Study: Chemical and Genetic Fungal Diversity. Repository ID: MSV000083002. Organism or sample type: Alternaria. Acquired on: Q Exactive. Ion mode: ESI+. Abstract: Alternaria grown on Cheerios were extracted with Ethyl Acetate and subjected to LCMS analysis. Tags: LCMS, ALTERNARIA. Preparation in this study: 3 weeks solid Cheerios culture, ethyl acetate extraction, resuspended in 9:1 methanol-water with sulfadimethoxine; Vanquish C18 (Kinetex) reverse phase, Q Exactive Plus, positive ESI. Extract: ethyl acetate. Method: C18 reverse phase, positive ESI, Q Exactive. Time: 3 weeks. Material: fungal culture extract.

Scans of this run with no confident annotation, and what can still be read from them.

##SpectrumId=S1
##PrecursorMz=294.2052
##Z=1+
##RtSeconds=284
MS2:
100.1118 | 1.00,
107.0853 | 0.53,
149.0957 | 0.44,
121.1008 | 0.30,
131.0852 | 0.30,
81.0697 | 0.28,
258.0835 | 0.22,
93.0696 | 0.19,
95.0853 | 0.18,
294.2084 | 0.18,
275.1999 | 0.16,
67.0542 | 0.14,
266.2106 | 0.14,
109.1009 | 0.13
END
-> Best ion formula, uncertain: C17H28NO3+. Another ion of the same compound would help confirm this.
Annotated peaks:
67.0542: C5H7+
81.0697: C6H9+
93.0696: C7H9+
95.0853: C7H11+
100.1118: C6H14N+
107.0853: C8H11+
109.1009: C8H13+
121.1008: C9H13+
131.0852: C10H11+
149.0957: C10H13O+
266.2106: C16H28NO2+
294.2084: precursor

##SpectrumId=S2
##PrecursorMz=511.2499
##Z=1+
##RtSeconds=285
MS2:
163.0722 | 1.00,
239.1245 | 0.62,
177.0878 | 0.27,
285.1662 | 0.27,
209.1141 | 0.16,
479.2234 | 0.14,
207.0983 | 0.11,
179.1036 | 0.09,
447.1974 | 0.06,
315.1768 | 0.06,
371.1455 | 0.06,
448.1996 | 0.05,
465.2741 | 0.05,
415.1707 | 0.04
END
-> Mass differences fit CH4O to 479.2234.

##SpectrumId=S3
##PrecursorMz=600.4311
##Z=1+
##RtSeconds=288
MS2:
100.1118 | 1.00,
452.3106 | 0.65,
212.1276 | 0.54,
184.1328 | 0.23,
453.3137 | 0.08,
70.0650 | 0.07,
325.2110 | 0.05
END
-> Ion C30H58N5O7+, likely [M+NH4]+ of C30H54N4O7; structure open. Class: Carboxylic acids and derivatives.
Annotated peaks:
70.0650: C4H8N+
100.1118: C6H14N+
184.1328: C10H18NO2+
212.1276: C11H18NO3+
325.2110: C17H29N2O4+
452.3106: C24H42N3O5+

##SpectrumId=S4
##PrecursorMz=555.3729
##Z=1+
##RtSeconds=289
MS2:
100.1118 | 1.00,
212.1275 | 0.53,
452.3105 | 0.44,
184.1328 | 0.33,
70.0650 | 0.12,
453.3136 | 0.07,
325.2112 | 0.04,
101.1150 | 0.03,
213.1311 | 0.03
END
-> Ion C28H51N4O7+, likely [M+H]+ of C28H50N4O7; structure open.
Annotated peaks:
70.0650: C4H8N+
100.1118: C6H14N+
184.1328: C10H18NO2+
212.1275: C11H18NO3+
325.2112: C17H29N2O4+
452.3105: C24H42N3O5+

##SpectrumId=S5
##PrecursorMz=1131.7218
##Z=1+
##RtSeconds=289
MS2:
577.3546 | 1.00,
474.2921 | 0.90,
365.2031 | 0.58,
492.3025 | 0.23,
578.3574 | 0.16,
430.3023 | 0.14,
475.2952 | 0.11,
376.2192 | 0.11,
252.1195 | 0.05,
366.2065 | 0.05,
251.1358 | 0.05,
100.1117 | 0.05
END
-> The ion is C56H100N8NaO14+. Class: Carboxylic acids and derivatives.
Annotated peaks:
100.1117: C6H14N+

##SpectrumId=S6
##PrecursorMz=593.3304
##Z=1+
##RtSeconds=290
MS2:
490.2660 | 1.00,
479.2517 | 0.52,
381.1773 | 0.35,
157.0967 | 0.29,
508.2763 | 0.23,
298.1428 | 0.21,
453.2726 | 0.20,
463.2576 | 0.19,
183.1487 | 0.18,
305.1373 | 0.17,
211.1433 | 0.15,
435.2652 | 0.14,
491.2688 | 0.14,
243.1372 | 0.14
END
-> Small ions: 157.0967 C7H13N2O2+.

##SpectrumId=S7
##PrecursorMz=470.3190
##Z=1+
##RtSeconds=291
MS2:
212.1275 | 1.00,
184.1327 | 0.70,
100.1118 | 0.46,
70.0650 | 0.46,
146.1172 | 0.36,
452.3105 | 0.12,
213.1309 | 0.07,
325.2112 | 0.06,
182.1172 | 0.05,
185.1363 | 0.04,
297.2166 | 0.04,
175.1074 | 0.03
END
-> Ion C24H44N3O6+, likely [M+H]+ of C24H43N3O6; structure open. Class: Carboxylic acids and derivatives.
Annotated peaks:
70.0650: C4H8N+
100.1118: C6H14N+
146.1172: C7H16NO2+
182.1172: C10H16NO2+
184.1327: C10H18NO2+
212.1275: C11H18NO3+
297.2166: C16H29N2O3+
325.2112: C17H29N2O4+
452.3105: C24H42N3O5+

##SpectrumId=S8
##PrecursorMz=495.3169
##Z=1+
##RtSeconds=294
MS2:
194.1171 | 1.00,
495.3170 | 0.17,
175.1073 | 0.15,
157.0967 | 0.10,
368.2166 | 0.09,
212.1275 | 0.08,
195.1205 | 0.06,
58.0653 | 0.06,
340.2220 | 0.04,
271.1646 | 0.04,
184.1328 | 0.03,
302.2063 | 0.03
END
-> Candidate ion formulas, none certain: C25H43N4O6+ (100% of fragment height). Small ions: 157.0967 C7H13N2O2+, 58.0653 C3H8N+.

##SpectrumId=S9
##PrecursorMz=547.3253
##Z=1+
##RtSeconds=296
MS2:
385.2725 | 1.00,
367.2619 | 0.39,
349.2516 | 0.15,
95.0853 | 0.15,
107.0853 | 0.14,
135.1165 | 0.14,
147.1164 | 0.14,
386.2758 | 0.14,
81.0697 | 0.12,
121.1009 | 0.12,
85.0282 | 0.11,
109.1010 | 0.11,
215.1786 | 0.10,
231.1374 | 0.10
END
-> Ion C31H47O8+, likely [M+H]+ of C31H46O8; structure open.
Annotated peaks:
81.0697: C6H9+
85.0282: C4H5O2+
95.0853: C7H11+
107.0853: C8H11+
109.1010: C8H13+
121.1009: C9H13+
135.1165: C10H15+
147.1164: C11H15+
215.1786: C16H23+
231.1374: C15H19O2+
349.2516: C25H33O+
367.2619: C25H35O2+
385.2725: C25H37O3+

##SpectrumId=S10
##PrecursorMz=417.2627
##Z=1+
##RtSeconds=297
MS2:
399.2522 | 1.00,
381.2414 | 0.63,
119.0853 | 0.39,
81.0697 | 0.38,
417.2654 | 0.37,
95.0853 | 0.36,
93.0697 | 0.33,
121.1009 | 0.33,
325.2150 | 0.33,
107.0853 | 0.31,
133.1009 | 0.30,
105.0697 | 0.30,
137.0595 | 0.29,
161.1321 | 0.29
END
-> The ion is C25H37O5+. This scan alone may not settle the call.
Annotated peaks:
81.0697: C6H9+
93.0697: C7H9+
95.0853: C7H11+
105.0697: C8H9+
107.0853: C8H11+
119.0853: C9H11+
121.1009: C9H13+
133.1009: C10H13+
137.0595: C8H9O2+
161.1321: C12H17+
325.2150: C22H29O2+
381.2414: C25H33O3+
399.2522: C25H35O4+
417.2654: precursor

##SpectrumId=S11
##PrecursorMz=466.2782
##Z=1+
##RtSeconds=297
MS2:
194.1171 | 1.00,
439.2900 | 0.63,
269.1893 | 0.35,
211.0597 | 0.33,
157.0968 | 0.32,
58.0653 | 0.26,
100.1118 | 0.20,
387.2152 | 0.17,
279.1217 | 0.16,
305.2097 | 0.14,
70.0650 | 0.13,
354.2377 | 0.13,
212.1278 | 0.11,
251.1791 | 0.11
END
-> Best ion formula, uncertain: C25H40NO7+.
Annotated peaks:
58.0653: C3H8N+
70.0650: C4H8N+
100.1118: C6H14N+
194.1171: C11H16NO2+
211.0597: C10H11O5+
212.1278: C11H18NO3+
251.1791: C19H23+
269.1893: C19H25O+
279.1217: C15H19O5+
305.2097: C19H29O3+
387.2152: C23H31O5+

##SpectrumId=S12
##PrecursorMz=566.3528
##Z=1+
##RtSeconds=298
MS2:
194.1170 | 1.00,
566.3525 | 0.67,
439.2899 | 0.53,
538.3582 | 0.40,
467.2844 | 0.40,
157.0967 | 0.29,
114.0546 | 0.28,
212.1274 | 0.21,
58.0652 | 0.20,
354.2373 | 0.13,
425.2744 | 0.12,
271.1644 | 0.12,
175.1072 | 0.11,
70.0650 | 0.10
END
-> Tentatively CCC1OC(=O)CCNC(=O)C(C)N(C)C(=O)C(C(C)C)N(C)C(=O)C(C(C)CC)NC(=O)C2CCCN2C1=O or a related isomer (C28H47N5O7, [M+H]+). Class: Peptidomimetics.
Annotated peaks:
58.0652: C3H8N+
70.0650: C4H8N+
114.0546: C5H8NO2+
157.0967: C7H13N2O2+
175.1072: C7H15N2O3+
194.1170: C11H16NO2+
212.1274: C11H18NO3+
271.1644: C13H23N2O4+
354.2373: C18H32N3O4+
425.2744: C21H37N4O5+
439.2899: C22H39N4O5+
467.2844: C23H39N4O6+
538.3582: C27H48N5O6+
566.3525: precursor

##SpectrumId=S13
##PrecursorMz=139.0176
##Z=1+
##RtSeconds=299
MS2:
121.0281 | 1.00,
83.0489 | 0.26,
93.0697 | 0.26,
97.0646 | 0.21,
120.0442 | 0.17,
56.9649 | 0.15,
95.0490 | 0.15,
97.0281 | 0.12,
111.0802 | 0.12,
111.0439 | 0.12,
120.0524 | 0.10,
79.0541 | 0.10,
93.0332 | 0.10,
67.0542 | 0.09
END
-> Probably not a sample metabolite as such: calcium adduct ion, CaC4H7N2O+. This scan alone may not settle the call.

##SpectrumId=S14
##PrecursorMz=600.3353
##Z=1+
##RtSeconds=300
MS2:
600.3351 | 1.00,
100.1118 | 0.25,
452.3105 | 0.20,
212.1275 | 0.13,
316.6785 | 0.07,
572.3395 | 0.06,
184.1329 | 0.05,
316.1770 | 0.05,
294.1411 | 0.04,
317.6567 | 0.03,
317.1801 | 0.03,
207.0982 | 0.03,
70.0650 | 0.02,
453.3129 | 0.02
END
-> Tentatively destruxin A, C=CCC1OC(=O)CCNC(=O)C(C)N(C)C(=O)C(C(C)C)N(C)C(=O)C(C(C)CC)NC(=O)C2CCCN2C1=O or a related isomer (C29H47N5O7, [M+Na]+).
Annotated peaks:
70.0650: C4H8N+
100.1118: C6H14N+
184.1329: C10H18NO2+
207.0982: C10H16NaO3+
212.1275: C11H18NO3+
294.1411: C12H21N3NaO4+
452.3105: C24H42N3O5+
572.3395: C28H47N5NaO6+
600.3351: precursor

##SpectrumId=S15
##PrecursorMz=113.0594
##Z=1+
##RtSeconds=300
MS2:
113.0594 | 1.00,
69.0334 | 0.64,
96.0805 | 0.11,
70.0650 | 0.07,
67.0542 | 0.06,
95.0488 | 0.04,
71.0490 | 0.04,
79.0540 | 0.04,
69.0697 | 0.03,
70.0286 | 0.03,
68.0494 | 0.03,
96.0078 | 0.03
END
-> Mass differences fit CH2O2 to 67.0542. Small ions: 95.0488 C6H7O+, 79.0540 C6H7+, 71.0490 C4H7O+, 70.0286 C3H4NO+, 69.0697 C5H9+, 69.0334 C4H5O+, 67.0542 C5H7+.
